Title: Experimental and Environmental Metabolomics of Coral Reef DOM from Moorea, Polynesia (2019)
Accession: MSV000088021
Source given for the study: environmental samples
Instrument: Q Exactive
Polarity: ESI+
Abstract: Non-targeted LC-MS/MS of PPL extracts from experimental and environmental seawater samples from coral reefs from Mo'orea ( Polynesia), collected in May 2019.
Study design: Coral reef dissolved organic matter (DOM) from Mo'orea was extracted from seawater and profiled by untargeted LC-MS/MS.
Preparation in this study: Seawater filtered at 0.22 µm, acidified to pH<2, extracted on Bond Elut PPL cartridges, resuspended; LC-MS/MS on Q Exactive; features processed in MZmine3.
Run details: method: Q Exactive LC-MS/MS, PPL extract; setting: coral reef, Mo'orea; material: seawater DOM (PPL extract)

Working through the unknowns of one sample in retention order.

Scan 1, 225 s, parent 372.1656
Minor, <10% at m/z 103.0391 [C4H7O3+]; 161.0815 [C7H13O4+]; 211.1156; 229.1238; 245.1173 [C15H17O3+ loss of C2H9NO5]; 291.0891; 301.1098; 309.1362; 337.0938.
Intermediate, 10-40% at m/z 86.0966; 89.0598 [C4H9O2+]; 117.0547 [C5H9O3+]; 273.1145; 291.1252; 319.1206; 337.1314; 355.1428.
Dominant, >40% at m/z 99.0442 [C5H7O2+].
Ion C17H26NO8+, likely [M+NH4]+ of C17H22O8; structure open. This scan alone may not settle the call.

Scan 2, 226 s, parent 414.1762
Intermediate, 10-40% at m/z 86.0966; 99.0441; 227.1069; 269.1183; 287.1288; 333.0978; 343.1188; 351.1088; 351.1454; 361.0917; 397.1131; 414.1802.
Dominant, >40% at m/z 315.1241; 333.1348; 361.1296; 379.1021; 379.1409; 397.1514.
The ion is C19H28NO9+.

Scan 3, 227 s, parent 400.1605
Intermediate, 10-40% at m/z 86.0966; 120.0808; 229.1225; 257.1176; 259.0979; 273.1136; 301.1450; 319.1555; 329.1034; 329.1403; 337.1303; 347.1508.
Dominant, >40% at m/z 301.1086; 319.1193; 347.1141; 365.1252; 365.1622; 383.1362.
The ion is C18H26NO9+.

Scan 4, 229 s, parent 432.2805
Minor, <10% at m/z 86.0966; 87.0442 [C4H7O2+]; 131.0703; 221.1384; 327.2014; 371.2283; 379.1391.
Intermediate, 10-40% at m/z 177.1122 [C8H17O4+ (piece *CCOCCOCCOCCO)]; 415.2539 [C18H39O10+ loss of NH3].
Dominant, >40% at m/z 89.0598 [C4H9O2+ (piece *CCOCCO)]; 133.0859 [C6H13O3+ (piece *CCOCCOCCO)].
[M+NH4]+ of C18H38O10, probably Nonaethylene glycol, OCCOCCOCCOCCOCCOCCOCCOCCOCCO. Likely class: Organooxygen compounds.
Candidates for C18H38O10 [M+NH4]+, with the chance of each: Nonaethylene glycol, OCCOCCOCCOCCOCCOCCOCCOCCOCCO (88%); something else (12%)

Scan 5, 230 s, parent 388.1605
Intermediate, 10-40% at m/z 89.0598 [C4H9O2+]; 243.1022 [C15H15O3+ loss of C2H11NO6]; 247.0968 [C14H15O4+ loss of C3H11NO5]; 261.1131 [C15H17O4+ loss of C2H9NO5]; 271.0975 [C16H15O4+ loss of CH11NO5]; 289.1442; 293.1031 [C15H17O6+ loss of C2H9NO3]; 317.1032; 317.1396; 335.1505; 353.1609; 371.1329 [C17H23O9+ loss of NH3].
Dominant, >40% at m/z 86.0966; 289.1083; 307.1187 [C16H19O6+ loss of CH7NO3]; 325.1293 [C16H21O7+ loss of CH5NO2]; 335.1137 [C17H19O7+ loss of 2 H2O + NH3]; 353.1244.
The ion is C17H26NO9+. Likely class: Prenol lipids.

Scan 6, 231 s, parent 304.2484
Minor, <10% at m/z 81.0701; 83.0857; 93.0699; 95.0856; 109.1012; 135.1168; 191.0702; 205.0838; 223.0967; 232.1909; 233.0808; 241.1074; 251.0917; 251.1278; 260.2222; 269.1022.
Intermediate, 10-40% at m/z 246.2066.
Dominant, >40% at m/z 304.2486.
Candidate ion formulas, none certain: C16H34NO4+ 0.53. Assuming C16H34NO4+: fragments: 260.2222 C14H30NO3+, 246.2066 C13H28NO3+, 232.1909 C12H26NO3+, 95.0856 C7H11+, 93.0699 C7H9+, 81.0701 C6H9+. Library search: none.

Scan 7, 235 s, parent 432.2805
Minor, <10% at m/z 87.0442 [C4H7O2+]; 131.0704; 221.1383; 379.1387; 397.1494.
Intermediate, 10-40% at m/z 177.1122 [C8H17O4+ (piece *CCOCCOCCOCCO)]; 415.2539 [C18H39O10+ loss of NH3].
Dominant, >40% at m/z 89.0598 [C4H9O2+ (piece *CCOCCO)]; 133.0860 [C6H13O3+ (piece *CCOCCOCCO)].
[M+NH4]+ of C18H38O10, probably Nonaethylene glycol, OCCOCCOCCOCCOCCOCCOCCOCCOCCO. Likely class: Organooxygen compounds.
Candidates for C18H38O10 [M+NH4]+, with the chance of each: Nonaethylene glycol, OCCOCCOCCOCCOCCOCCOCCOCCOCCO (88%); something else (12%)

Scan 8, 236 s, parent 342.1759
Minor, <10% at m/z 86.0966; 87.0442 [C4H7O2+]; 89.0598; 99.0442; 103.0754 [C5H11O2+]; 116.0707; 126.0662; 161.0809 [C7H13O4+ loss of C6H15NO5]; 199.1805; 243.1018; 261.1119; 279.1227; 289.1068; 325.1236.
Intermediate, 10-40% at m/z 101.0598 [C5H9O2+]; 103.0391 [C4H7O3+]; 307.1175.
Dominant, >40% at m/z 117.0547 [C5H9O3+].
Tentatively COC(=O)COCCOCCOCCOCCOCC(=O)O or a related isomer (C13H24O9, [M+NH4]+). Likely class: Carboxylic acids and derivatives.
Candidates for C13H24O9 [M+NH4]+, with the chance of each: COC(=O)COCCOCCOCCOCCOCC(=O)O (24%); something else (76%)

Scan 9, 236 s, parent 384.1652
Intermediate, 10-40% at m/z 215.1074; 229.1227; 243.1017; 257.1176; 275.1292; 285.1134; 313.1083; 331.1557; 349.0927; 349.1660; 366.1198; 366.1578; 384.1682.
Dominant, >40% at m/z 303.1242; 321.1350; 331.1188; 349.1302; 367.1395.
Ion C18H26NO8+, likely [M+NH4]+ of C18H22O8; structure open.

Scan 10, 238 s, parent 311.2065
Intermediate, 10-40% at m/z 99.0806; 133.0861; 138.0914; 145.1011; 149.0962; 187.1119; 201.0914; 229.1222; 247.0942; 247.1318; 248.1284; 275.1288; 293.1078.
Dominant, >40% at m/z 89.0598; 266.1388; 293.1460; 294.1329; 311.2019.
Small ions: 138.0914 C8H12NO+, 133.0861 C6H13O3+, 99.0806 C6H11O+, 89.0598 C4H9O2+. No formula scored well. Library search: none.

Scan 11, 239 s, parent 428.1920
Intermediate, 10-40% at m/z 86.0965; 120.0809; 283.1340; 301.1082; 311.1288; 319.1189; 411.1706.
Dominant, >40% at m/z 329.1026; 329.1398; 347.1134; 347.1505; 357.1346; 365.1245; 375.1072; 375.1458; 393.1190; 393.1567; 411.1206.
The ion is C20H30NO9+.

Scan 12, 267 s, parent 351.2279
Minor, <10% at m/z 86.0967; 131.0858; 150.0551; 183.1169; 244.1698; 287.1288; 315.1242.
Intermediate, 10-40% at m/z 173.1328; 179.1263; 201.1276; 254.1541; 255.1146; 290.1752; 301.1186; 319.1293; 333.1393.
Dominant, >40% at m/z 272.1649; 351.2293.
Small ions: 173.1328 C13H17+, 131.0858 C10H11+, 86.0967 C5H12N+. Candidate ion formulas, none certain: C19H31N2O4+ 0.14. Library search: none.

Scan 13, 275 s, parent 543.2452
Minor, <10% at m/z 141.1023 [C7H13N2O+]; 155.1181 [C8H15N2O+]; 199.1443 [C10H19N2O2+]; 268.1662; 277.1186 [C14H17N2O4+]; 299.2074 [C14H27N4O3+]; 309.1923 [C15H25N4O3+]; 426.2720.
Intermediate, 10-40% at m/z 86.0966 [C5H12N+]; 120.0809 [C8H10N+]; 166.0864 [C9H12NO2+]; 171.1494 [C9H19N2O+]; 183.1132 [C9H15N2O2+]; 249.1237 [C13H17N2O3+]; 267.1344 [C13H19N2O4+].
Dominant, >40% at m/z 200.1395 [C9H18N3O2+]; 228.1346 [C10H18N3O3+]; 327.2031 [C15H27N4O4+].
Ion C27H35N4O8+, likely [M+H]+ of C27H34N4O8; structure open. This scan alone may not settle the call.
Candidates for C27H34N4O8 [M+H]+, with the chance of each: CC(O)C(NC(=O)C(CCC(=O)O)NC(=O)C(N)Cc1ccccc1)C(=O)NC(Cc1ccccc1)C(=O)O (in silico) (13%); something else (87%)

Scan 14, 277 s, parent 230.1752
Minor, <10% at m/z 84.0809; 195.1018; 213.1125.
Intermediate, 10-40% at m/z 112.1121 [C7H14N+ loss of C5H10O3]; 130.1227 [C7H16NO+ (piece *N1CCCCC1CCO)]; 230.1748 [C12H24NO3+ precursor].
Dominant, >40% at m/z 174.1125 [C8H16NO3+ (piece *OC(=O)N1CCCCC1CCO)].
[M+H]+ of C12H23NO3, probably Icaridin, CCC(C)OC(=O)N1CCCCC1CCO. Likely class: Piperidines.
Candidates for C12H23NO3 [M+H]+, with the chance of each: Icaridin, CCC(C)OC(=O)N1CCCCC1CCO (81%); something else (19%)

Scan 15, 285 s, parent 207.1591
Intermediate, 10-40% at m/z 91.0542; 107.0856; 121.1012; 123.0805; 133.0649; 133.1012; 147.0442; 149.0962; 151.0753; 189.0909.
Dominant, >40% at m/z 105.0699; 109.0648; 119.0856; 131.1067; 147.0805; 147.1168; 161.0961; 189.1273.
Ion C10H23O4+, likely [M+H]+ of C10H22O4; structure open.
